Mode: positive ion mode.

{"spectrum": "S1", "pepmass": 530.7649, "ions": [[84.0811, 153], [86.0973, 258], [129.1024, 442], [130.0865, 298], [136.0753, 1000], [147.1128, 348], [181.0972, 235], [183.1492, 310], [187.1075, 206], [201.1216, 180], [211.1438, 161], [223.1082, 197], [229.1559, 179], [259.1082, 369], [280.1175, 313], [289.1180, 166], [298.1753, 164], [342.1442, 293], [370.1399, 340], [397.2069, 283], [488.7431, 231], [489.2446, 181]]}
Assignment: By mass alone: 147.1128 C6H15N2O2+, 136.0753 C8H10NO+, 130.0865 C6H12NO2+, 84.0811 C5H10N+. Possible markers: 136.0753 (tyrosine immonium), 84.0811 (lysine or pipecolate immonium). Eluted at 166 s.

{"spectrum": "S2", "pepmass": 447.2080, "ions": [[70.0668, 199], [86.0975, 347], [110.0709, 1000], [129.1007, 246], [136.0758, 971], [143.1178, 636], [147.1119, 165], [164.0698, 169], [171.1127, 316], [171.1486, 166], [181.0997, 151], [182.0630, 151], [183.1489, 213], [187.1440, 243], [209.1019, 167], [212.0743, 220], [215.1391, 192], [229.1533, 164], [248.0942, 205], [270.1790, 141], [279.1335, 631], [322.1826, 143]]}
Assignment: By mass alone: 171.1127 C8H15N2O2+, 143.1178 C7H15N2O+, 136.0758 C8H10NO+, 110.0709 C5H8N3+. Possible markers: 136.0758 (tyrosine immonium), 110.0709 (histidine immonium). Eluted at 168 s.

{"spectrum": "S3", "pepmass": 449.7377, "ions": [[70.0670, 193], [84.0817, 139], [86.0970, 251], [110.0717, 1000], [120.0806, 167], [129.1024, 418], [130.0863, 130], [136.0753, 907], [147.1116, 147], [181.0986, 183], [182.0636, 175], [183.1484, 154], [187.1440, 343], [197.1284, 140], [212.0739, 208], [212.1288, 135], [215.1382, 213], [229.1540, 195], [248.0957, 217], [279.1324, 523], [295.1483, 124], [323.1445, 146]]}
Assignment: By mass alone: 130.0863 C6H12NO2+, 86.0970 C5H12N+. Possible markers: 86.0970 (leucine or isoleucine immonium). Eluted at 168 s.

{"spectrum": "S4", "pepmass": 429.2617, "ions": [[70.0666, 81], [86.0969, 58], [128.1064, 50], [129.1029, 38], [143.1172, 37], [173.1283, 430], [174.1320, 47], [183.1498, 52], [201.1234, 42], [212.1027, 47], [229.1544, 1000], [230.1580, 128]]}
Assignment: By mass alone: 173.1283 C8H17N2O2+, 86.0969 C5H12N+. Eluted at 174 s.

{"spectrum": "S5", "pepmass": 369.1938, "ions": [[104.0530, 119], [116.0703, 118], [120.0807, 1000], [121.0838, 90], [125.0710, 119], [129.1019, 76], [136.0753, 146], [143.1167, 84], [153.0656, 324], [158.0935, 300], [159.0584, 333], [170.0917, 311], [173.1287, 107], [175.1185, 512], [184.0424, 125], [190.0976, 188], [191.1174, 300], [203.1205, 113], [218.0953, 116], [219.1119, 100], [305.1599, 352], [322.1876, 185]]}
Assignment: By mass alone: 173.1287 C8H17N2O2+, 170.0917 C7H12N3O2+, 153.0656 C7H9N2O2+, 136.0753 C8H10NO+, 125.0710 C6H9N2O+, 116.0703 C5H10NO2+. Eluted at 176 s.

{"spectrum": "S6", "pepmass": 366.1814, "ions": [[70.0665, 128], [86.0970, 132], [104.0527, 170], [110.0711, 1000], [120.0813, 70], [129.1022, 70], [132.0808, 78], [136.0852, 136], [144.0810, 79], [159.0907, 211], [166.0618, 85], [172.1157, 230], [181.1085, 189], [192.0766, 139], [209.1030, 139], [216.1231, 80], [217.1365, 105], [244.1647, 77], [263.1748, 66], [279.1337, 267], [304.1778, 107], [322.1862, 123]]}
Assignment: By mass alone: 144.0810 C10H10N+, 132.0808 C9H10N+, 110.0711 C5H8N3+, 86.0970 C5H12N+. Possible markers: 110.0711 (histidine immonium). Eluted at 169 s.

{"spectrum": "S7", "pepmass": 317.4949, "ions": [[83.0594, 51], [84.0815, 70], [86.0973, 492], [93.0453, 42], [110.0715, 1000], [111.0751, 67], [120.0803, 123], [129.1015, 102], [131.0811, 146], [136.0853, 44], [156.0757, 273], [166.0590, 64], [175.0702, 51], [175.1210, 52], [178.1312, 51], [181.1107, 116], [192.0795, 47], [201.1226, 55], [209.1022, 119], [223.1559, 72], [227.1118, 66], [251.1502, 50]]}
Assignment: Not annotated. Eluted at 163 s.

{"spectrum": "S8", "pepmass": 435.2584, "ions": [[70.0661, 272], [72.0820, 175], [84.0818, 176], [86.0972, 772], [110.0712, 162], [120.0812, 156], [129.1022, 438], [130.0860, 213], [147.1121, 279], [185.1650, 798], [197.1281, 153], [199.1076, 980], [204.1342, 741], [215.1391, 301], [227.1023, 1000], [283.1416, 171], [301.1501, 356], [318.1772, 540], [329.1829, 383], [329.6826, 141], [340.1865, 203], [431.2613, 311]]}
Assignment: By mass alone: 147.1121 C6H15N2O2+, 130.0860 C6H12NO2+, 110.0712 C5H8N3+. Possible markers: 110.0712 (histidine immonium). Eluted at 175 s.

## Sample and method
Species: Mus musculus
Acquired on: impact
Study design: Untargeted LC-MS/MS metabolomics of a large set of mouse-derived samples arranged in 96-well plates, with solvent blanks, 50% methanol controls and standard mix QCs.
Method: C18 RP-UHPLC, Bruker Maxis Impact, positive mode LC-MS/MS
